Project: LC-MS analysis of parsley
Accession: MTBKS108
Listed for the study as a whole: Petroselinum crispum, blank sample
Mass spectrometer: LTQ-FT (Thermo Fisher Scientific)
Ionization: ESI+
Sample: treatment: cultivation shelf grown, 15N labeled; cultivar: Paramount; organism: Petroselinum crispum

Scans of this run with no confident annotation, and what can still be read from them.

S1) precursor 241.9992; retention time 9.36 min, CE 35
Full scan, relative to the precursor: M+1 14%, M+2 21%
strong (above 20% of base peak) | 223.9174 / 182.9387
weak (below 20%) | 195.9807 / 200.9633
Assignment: Reads as inorganic or metal-containing ion. A better scan would help confirm this.

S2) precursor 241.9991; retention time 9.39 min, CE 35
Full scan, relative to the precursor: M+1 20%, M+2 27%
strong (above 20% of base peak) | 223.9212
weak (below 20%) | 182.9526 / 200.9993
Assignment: Reads as inorganic or metal-containing ion.

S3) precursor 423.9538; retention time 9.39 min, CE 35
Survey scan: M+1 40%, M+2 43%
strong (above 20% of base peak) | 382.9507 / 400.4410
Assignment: Reads as inorganic or metal-containing ion. A better scan would help confirm this.

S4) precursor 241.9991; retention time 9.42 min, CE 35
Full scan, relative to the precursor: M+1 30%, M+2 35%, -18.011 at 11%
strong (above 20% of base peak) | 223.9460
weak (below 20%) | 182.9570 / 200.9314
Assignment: Reads as inorganic or metal-containing ion. A better scan would help confirm this.

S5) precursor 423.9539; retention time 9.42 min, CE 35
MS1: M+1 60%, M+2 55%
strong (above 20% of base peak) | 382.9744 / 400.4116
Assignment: Reads as inorganic or metal-containing ion. A better scan would help confirm this.

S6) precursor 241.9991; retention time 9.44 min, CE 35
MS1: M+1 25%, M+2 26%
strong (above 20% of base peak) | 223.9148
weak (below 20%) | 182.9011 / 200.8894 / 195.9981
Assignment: Reads as inorganic or metal-containing ion. A better scan would help confirm this.

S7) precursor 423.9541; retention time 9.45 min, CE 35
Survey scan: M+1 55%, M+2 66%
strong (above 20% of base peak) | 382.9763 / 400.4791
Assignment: Reads as inorganic or metal-containing ion. A better scan would help confirm this.

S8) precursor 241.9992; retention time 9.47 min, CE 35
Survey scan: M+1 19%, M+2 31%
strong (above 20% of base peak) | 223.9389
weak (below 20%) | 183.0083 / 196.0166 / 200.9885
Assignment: Reads as inorganic or metal-containing ion. A better scan would help confirm this.
